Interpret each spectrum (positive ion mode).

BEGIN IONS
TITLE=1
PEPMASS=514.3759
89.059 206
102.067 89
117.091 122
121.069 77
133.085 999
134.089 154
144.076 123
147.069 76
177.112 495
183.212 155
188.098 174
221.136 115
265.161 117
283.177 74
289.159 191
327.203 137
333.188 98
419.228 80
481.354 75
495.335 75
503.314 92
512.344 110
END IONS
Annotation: Fragments with one fitting formula: 144.076 C5H10N3O2+, 117.091 C6H13O2+, 89.059 C4H9O2+. No formula scored well. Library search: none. Eluted at 445 s.

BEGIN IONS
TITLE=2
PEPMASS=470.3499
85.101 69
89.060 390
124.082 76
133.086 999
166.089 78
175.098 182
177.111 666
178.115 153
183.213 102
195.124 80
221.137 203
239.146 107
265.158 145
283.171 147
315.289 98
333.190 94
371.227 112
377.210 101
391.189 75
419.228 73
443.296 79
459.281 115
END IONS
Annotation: Fragments with one fitting formula: 133.086 C6H13O3+, 89.060 C4H9O2+, 85.101 C6H13+. No formula scored well. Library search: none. Eluted at 446 s.

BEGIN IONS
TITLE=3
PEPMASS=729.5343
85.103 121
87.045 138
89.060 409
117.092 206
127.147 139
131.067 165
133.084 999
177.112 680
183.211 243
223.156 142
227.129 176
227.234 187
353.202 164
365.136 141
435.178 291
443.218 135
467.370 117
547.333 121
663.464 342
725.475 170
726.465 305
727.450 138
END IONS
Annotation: C37H77O13+; most likely C37H76O13 as [M+H]+. No structure assigned. Much of the strong signal is not assigned to this ion. Eluted at 455 s.

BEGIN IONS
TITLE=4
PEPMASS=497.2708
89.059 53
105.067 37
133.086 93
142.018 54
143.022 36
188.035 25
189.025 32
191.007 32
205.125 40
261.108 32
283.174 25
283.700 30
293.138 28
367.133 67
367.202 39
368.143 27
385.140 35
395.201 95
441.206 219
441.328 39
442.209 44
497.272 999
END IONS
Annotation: Best ion formula, uncertain: C24H42NaO9+. Estimated probability 0.57. Eluted at 482 s.
Annotated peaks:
  89.059 C4H9O2+
  133.086 C6H13O3+
  261.108 C13H18NaO4+
  283.174 C12H27O7+
  367.133 C16H24NaO8+
  368.143 C16H25NaO8+•
  395.201 C19H32NaO7+
  441.206 C20H34NaO9+
  497.272 C24H42NaO9+ (precursor)

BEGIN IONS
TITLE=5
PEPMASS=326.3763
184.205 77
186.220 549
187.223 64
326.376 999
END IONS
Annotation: Likely Didecyl-dimethylammonium, CCCCCCCCCC[N+](C)(C)CCCCCCCCCC or a close isomer (C22H48N, [M]+). A better scan would help confirm this. Estimated probability 0.88. Eluted at 462 s.
Ranked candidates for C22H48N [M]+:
  Didecyl-dimethylammonium, CCCCCCCCCC[N+](C)(C)CCCCCCCCCC, p=0.36
  something else, p=0.64
Annotated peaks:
  184.205 C12H26N+
  186.220 C12H28N+
  326.376 C22H48N+ (precursor)

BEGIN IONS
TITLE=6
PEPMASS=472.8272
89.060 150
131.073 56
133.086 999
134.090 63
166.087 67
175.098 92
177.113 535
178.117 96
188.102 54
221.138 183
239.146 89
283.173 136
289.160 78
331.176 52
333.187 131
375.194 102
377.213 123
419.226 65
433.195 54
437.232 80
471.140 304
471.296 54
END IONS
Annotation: Fragments with one fitting formula: 133.086 C6H13O3+, 89.060 C4H9O2+. No formula scored well. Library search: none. Eluted at 446 s.

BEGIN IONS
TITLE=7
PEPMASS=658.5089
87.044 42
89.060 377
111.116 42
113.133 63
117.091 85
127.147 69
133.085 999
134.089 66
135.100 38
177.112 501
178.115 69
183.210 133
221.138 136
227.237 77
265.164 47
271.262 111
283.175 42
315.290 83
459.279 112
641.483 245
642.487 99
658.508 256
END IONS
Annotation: C33H72NO11+; most likely C33H68O11 as [M+NH4]+. No structure assigned. Class: Organooxygen compounds. Estimated probability 0.99. Eluted at 457 s.
Ranked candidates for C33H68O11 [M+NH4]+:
  C13-Alcohol-10-ethoxylate, CCCCCCCCCCCCCOCCOCCOCCOCCOCCOCCOCCOCCOCCOCCO, p=0.26
  CC(C)CCCCCCCCCCOCCOCCOCCOCCOCCOCCOCCOCCOCCOCCO, p=0.09
  something else, p=0.65
Annotated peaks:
  87.044 C4H7O2+
  89.060 C4H9O2+
  111.116 C8H15+
  113.133 C8H17+
  117.091 C6H13O2+
  127.147 C9H19+
  133.085 C6H13O3+
  177.112 C8H17O4+
  183.210 C13H27+
  221.138 C10H21O5+
  227.237 C15H31O+
  265.164 C12H25O6+
  271.262 C17H35O2+
  283.175 C12H27O7+
  315.290 C19H39O3+
  459.279 C20H43O11+
  641.483 C33H69O11+
  658.508 C33H72NO11+ (precursor)

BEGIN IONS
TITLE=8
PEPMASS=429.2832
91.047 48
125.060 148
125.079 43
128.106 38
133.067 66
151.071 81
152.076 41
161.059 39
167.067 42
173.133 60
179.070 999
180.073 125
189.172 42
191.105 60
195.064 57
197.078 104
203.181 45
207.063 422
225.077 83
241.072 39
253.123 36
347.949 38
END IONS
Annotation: C23H41O7+; most likely C23H40O7 as [M+H]+. No structure assigned. A better scan would help confirm this. Estimated probability 0.78. Eluted at 480 s.
Annotated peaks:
  173.133 C13H17+
  179.070 C10H11O3+
  191.105 C12H15O2+

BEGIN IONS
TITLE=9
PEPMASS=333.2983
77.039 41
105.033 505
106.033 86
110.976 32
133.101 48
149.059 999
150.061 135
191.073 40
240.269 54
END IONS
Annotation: Best ion formula, uncertain: C19H41O4+. A better scan would help confirm this. Eluted at 460 s.

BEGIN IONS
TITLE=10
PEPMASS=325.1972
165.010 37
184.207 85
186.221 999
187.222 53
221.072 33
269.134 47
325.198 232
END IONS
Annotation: Best ion formula, uncertain: C16H30NaO5+. This ion alone may not settle the call. Much of the strong signal is not assigned to this ion. Eluted at 465 s.

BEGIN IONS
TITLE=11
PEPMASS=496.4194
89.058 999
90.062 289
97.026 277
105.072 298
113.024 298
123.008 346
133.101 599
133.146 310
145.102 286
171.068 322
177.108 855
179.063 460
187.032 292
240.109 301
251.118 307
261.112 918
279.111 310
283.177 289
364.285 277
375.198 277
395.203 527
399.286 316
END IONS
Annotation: Best ion formula, uncertain: C26H58NO7+. A better scan would help confirm this. Much of the strong signal is not assigned to this ion. Eluted at 486 s.

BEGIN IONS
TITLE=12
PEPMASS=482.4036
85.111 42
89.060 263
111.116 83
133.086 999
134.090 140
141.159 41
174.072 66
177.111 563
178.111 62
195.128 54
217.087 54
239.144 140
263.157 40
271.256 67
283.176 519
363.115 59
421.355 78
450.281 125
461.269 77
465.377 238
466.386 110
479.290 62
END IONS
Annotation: C25H56NO7+; most likely C25H52O7 as [M+NH4]+. No structure assigned. Class: Organooxygen compounds. A better scan would help confirm this. Estimated probability 0.93. Eluted at 456 s.
Ranked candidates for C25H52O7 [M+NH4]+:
  CCCCCCCCCCCCCOCCOCCOCCOCCOCCOCCO, p=0.30
  CC(C)CCCCCCCCCCOCCOCCOCCOCCOCCOCCO, p=0.11
  something else, p=0.59
Annotated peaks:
  111.116 C8H15+
  283.176 C12H27O7+
  465.377 C25H53O7+

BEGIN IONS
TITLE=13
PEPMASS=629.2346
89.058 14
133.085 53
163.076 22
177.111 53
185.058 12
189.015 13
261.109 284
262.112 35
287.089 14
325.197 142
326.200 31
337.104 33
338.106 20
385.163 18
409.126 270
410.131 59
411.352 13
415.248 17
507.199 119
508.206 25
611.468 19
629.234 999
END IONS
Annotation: Best ion formula, uncertain: C34H38NaO10+. Estimated probability 0.65. Eluted at 484 s.
Annotated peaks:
  185.058 C12H9O2+
  189.015 C8H6NaO4+
  261.109 C13H18NaO4+
  337.104 C18H18NaO5+
  629.234 C34H38NaO10+ (precursor)

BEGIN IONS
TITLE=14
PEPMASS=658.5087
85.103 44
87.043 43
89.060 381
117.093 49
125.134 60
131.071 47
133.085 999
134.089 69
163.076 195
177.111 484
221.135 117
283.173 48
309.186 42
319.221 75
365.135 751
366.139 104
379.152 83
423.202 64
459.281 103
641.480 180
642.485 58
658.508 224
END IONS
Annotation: Best ion formula, uncertain: C33H72NO11+. A better scan would help confirm this. Eluted at 444 s.

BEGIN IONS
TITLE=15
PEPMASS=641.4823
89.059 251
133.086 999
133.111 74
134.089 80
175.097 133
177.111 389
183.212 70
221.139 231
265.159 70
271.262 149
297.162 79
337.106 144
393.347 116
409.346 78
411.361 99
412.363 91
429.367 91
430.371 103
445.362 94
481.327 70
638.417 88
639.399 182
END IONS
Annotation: C33H69O11+; most likely C33H68O11 as [M+H]+. No structure assigned. Class: Organooxygen compounds. Estimated probability 0.74. Eluted at 456 s.
Ranked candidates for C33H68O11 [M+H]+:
  C13-Alcohol-10-ethoxylate, CCCCCCCCCCCCCOCCOCCOCCOCCOCCOCCOCCOCCOCCOCCO, p=0.29
  something else, p=0.71
Annotated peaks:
  89.059 C4H9O2+
  133.086 C6H13O3+
  175.097 C8H15O4+
  177.111 C8H17O4+
  265.159 C19H21O+
  271.262 C17H35O2+

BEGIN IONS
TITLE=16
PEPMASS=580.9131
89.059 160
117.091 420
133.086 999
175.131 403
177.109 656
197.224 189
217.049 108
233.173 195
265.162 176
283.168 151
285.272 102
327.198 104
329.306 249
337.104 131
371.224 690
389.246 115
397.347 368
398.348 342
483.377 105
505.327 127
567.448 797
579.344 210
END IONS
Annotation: Fragments with one fitting formula: 133.086 C6H13O3+, 117.091 C6H13O2+, 89.059 C4H9O2+. No formula scored well. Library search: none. Eluted at 485 s.

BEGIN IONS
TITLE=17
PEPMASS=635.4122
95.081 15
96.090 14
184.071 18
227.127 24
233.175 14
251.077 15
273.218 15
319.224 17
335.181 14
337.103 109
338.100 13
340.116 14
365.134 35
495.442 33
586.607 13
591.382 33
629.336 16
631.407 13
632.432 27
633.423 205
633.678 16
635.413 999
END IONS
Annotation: No formula scored well. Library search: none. Eluted at 459 s.

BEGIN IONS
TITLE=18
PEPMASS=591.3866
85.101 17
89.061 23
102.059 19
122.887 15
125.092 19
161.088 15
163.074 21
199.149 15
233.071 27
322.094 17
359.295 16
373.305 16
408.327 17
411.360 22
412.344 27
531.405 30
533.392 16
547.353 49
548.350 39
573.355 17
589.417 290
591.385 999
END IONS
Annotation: Fragments with one fitting formula: 85.101 C6H13+. No formula scored well. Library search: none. Eluted at 462 s.

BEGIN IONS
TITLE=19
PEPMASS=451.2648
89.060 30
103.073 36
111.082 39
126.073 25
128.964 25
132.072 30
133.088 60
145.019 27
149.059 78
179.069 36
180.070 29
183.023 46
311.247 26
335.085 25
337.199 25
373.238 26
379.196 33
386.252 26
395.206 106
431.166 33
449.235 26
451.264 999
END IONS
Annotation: Fragments with one fitting formula: 89.060 C4H9O2+. No formula scored well. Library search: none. Eluted at 477 s.

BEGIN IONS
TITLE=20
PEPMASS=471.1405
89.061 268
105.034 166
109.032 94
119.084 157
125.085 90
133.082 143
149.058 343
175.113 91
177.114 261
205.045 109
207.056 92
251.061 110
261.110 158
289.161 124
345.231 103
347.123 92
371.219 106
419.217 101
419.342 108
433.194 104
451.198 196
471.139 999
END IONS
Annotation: Best ion formula, uncertain: C23H28KO8+. A better scan would help confirm this. Eluted at 444 s.

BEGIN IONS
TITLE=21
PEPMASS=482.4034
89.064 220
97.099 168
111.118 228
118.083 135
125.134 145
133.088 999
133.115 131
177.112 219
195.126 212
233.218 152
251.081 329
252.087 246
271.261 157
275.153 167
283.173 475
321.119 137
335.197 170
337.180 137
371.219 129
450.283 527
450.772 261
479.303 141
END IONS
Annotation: The ion is C25H56NO7+. A better scan would help confirm this. Much of the strong signal is not assigned to this ion. Eluted at 449 s.

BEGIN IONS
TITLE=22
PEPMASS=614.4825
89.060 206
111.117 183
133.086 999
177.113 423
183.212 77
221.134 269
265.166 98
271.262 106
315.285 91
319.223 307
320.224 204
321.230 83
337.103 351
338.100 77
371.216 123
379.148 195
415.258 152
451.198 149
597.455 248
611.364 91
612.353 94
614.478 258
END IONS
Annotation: Best ion formula, uncertain: C31H68NO10+. A better scan would help confirm this. Eluted at 443 s.

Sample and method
Sample origin: Homo sapiens
Instrument: maXis
Study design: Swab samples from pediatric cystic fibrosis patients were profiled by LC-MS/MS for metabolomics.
Clinical group: pediatric cystic fibrosis
Method: maXis LC-MS/MS
Project: Pediatric CF samples
Keywords: Cystic fibrosis, pediatric
